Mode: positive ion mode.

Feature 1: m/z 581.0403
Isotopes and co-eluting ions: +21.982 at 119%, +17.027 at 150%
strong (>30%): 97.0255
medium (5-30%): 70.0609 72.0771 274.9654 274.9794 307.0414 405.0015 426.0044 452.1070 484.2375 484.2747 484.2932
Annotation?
Ion formula C15H23N2O18P2+; adduct and structure open. Some main peaks are unassigned, so the spectrum may be mixed. Retention time: 8.0 min.

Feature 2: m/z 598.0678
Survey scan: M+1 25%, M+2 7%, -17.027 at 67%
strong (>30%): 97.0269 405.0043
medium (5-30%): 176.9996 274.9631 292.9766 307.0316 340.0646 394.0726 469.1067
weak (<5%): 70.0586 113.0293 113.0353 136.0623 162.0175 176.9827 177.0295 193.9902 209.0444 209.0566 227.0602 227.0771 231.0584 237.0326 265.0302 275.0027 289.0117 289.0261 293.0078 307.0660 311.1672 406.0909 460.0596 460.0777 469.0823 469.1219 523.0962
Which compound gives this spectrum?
Best ion formula, uncertain: C15H26N3O18P2+. This ion alone may not settle the call. Retention time: 8.0 min.

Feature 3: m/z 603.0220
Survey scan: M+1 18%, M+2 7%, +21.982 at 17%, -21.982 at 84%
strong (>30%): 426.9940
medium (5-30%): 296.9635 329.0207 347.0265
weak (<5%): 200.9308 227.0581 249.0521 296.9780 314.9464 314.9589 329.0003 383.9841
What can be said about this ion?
Tentatively Uridine 5'-diphosphoglucuronic acid, O=C(O)C1OC(OP(=O)(O)OP(=O)(O)OCC2OC(n3ccc(=O)[nH]c3=O)C(O)C2O)C(O)C(O)C1O or a related isomer (C15H22N2O18P2, [M+Na]+). This ion alone may not settle the call. Retention time: 8.0 min.

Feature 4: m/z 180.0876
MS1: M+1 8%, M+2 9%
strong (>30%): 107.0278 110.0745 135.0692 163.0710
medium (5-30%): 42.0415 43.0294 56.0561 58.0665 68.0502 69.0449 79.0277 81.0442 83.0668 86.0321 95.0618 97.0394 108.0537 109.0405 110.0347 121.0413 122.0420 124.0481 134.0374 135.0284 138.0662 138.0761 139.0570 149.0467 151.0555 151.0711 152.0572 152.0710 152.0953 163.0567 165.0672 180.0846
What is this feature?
Best ion formula, uncertain: C7H10N5O+. Some main peaks are unassigned, so the spectrum may be mixed. Retention time: 8.1 min.

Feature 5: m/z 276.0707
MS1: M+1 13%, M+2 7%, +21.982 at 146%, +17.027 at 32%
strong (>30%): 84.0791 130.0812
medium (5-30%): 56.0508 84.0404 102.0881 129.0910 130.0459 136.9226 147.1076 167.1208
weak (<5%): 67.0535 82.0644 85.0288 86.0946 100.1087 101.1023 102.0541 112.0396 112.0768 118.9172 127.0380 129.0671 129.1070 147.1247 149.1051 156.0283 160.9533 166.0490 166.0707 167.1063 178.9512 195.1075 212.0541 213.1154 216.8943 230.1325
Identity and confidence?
Best ion formula, uncertain: C10H14NO8+. This ion alone may not settle the call. Retention time: 8.1 min.

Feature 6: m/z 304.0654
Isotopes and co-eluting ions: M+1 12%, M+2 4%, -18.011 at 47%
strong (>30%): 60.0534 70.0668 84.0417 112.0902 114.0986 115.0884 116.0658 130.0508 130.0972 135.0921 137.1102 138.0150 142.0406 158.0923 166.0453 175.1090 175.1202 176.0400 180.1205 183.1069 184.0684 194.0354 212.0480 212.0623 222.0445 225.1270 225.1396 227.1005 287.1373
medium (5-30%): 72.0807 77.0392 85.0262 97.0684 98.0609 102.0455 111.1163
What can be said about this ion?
Ion formula C11H14NO9+; adduct and structure open. This ion alone may not settle the call. Some main peaks are unassigned, so the spectrum may be mixed. Retention time: 8.1 min.

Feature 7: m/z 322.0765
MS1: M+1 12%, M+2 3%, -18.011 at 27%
strong (>30%): 84.0430 [C4H6NO+] 194.0432 [C9H8NO4+] 212.0582
medium (5-30%): 56.0487 [C3H6N+] 85.0288 [C4H5O2+] 102.0555 [C4H8NO2+] 129.0192 [C5H5O4+] 130.0508 [C5H8NO3+] 138.0183 [C6H4NO3+] 152.0381 156.0248 166.0490 [C8H8NO3+] 174.0396 [C6H8NO5+] 176.0344 [C9H6NO3+] 180.0337 184.0627 222.0424 240.0538
weak (<5%): 111.0052 128.0315 147.0378 150.0606 192.0459 192.0556 198.0392 204.0202 204.0443 226.0430 230.0558 250.0246 258.0515
Which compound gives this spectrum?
Ion C11H16NO10+, likely [M+H]+ of C11H15NO10; structure open. Retention time: 8.1 min.
Structure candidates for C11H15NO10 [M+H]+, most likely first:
- O=C(O)CCC(NC(=O)CC(O)(CC(=O)O)C(=O)O)C(=O)O (30%)
- O=C(O)CCC(NC(=O)C(O)(CC(=O)O)CC(=O)O)C(=O)O (23%)
- NC(CCC(=O)O)C(=O)OC(CC(=O)O)(CC(=O)O)C(=O)O (5%)
- something else (42%)

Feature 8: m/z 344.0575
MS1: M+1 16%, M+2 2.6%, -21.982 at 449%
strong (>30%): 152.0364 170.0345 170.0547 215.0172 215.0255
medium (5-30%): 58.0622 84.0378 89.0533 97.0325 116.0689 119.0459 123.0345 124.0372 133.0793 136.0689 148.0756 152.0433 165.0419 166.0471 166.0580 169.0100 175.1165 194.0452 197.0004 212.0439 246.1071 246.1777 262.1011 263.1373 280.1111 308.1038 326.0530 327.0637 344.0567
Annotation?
Ion formula C11H15NNaO10+; adduct and structure open. This ion alone may not settle the call. Retention time: 8.1 min.

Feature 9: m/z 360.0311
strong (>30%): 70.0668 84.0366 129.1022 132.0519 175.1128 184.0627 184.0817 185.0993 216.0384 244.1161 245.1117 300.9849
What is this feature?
Ion formula C11H15KNO10+; adduct and structure open. This ion alone may not settle the call. Some main peaks are unassigned, so the spectrum may be mixed. Retention time: 8.1 min.

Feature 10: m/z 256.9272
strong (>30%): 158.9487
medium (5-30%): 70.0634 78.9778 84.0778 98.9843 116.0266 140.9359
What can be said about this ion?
Likely inorganic or metal-containing ion. Retention time: 8.1 min.

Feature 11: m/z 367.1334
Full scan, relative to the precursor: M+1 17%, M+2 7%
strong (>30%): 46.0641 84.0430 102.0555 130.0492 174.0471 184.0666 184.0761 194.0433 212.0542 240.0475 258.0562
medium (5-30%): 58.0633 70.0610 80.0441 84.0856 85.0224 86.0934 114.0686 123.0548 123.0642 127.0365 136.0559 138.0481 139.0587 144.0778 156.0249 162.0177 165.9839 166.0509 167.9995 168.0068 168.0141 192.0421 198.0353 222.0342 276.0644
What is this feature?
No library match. No formula scored well. By mass alone: 102.0555 C4H8NO2+, 46.0641 C2H8N+. Retention time: 8.1 min.

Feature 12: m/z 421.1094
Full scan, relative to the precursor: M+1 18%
strong (>30%): 112.0501 192.0713 209.1016 [C8H17O6+] 260.1031 288.1003 404.0721
medium (5-30%): 70.0622 70.0657 [C4H8N+] 95.0207 96.0398 96.0550 97.0228 97.0325 98.9773 100.0216 100.1129 [C6H14N+] 136.0592 [C4H10NO4+] 140.0132 157.0499 162.0123 166.0309 179.0453 179.0585 193.0502 234.0696 234.0846 [C7H18NNaO4P+] 251.1147 260.0872 [C7H19NO7P+] 269.0583 281.1306 287.1160 305.1266 306.1093 375.2208 386.0553 386.0829
Best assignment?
Best ion formula, uncertain: C10H28N2NaO10P2+. This ion alone may not settle the call. Retention time: 8.1 min.

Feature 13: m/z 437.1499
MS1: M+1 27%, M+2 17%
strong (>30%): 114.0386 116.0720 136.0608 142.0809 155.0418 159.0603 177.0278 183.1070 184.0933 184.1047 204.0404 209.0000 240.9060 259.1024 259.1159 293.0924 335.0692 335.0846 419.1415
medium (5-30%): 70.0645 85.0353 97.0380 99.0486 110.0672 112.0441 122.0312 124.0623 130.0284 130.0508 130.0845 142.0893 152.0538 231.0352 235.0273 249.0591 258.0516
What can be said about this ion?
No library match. No formula scored well. Precursor loses H2O to 419.1415. By mass alone: 70.0645 C4H8N+. Often a marker: 70.0645 (proline immonium); isomers are possible. Retention time: 8.1 min.

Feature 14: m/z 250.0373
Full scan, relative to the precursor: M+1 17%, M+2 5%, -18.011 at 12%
strong (>30%): 112.0203 [C5H6NS+] 140.0148 [C6H6NOS+] 158.0235 186.0202 [C7H8NO3S+]
medium (5-30%): 58.9932 72.0414 72.0796 [C4H10N+] 82.0301 84.0430 [C4H6NO+] 86.9889 [C3H3OS+] 97.0256 97.0339 100.0216 [C4H6NS+] 100.0370 101.0190 101.0303 105.0037 116.0160 [C4H6NOS+] 122.0328 128.0300 136.0592 [C4H10NO4+] 136.0739 [C8H10NO+]
weak (<5%): 41.0380 [C3H5+] 54.0326 [C3H4N+] 56.0466 57.9862 70.0575 76.0177 84.0817 [C5H10N+] 105.0109 115.0885 117.0171 124.0388 [C6H6NO2+] 130.0332 [C5H8NOS+] 163.0173 163.0370
What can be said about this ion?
Ion C8H12NO6S+, likely [M+H]+ of C8H11NO6S; structure open. A better scan would help confirm this. Retention time: 8.1 min.

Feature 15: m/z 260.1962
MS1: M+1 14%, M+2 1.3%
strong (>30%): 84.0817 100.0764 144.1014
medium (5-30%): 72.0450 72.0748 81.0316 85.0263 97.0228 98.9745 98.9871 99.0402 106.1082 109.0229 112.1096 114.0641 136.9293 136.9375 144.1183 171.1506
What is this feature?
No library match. Ranked ion formulas (unconfirmed): C12H26N3O3+ (score 0.19, explains 48%). By mass alone: 100.0764 C5H10NO+, 84.0817 C5H10N+, 72.0450 C3H6NO+. Often a marker: 84.0817 (lysine or pipecolate immonium); isomers are possible. Retention time: 8.1 min.

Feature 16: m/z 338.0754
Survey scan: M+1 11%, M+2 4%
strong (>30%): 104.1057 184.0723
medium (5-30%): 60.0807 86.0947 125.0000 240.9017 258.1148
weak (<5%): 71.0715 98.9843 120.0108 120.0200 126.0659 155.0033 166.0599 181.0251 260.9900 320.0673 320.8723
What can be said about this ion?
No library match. Ranked ion formulas (unconfirmed): C13H18NNaO6P+ (score 0.56, explains 77%); C10H17N3O8P+ (score 0.21, explains 73%). If right, neutral C13H18NO6P, [M+Na]+. Assuming C13H18NNaO6P+: fragment formulas: 104.1057 C5H14NO+, 60.0807 C3H10N+. Retention time: 8.1 min.

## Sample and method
Sample origin: Homo sapiens
Instrument: ABI Sciex 6600 TripleTOF
Study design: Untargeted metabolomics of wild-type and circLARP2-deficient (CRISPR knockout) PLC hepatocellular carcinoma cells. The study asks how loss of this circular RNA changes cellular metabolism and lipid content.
Material: Cultured cells
Genotype: wild type
Strain: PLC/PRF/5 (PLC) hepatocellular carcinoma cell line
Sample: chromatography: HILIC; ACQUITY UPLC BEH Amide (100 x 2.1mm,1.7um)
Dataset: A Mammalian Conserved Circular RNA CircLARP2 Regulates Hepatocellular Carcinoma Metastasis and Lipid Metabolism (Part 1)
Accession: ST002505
